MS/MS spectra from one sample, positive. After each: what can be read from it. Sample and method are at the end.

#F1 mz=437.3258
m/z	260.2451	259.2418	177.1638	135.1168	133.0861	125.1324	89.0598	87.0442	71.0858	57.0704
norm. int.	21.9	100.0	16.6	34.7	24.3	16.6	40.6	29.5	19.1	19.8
By mass alone: 135.1168 C10H15+, 125.1324 C9H17+, 89.0598 C4H9O2+, 87.0442 C4H7O2+, 71.0858 C5H11+, 57.0704 C4H9+. It comes off at 5.1 min.

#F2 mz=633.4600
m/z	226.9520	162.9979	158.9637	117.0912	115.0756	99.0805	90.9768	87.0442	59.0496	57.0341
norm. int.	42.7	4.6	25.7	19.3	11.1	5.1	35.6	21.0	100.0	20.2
By mass alone: 87.0442 C4H7O2+, 59.0496 C3H7O+, 57.0341 C3H5O+. It comes off at 6.7 min.

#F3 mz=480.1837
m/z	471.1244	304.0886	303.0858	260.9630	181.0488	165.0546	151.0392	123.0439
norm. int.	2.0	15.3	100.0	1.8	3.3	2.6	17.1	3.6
Tentative formulas, best first: C18H30N3O12+ (95% of fragment height). It comes off at 1.4 min.

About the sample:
Species: Homo sapiens
Instrument: Q Exactive
Sample: method: C18 reverse phase, positive ESI, Q Exactive; material: arm skin swab; time: day 3; extract: ethanol-water (9:1)
Keywords: SEED, untargeted metabolomics, fecal
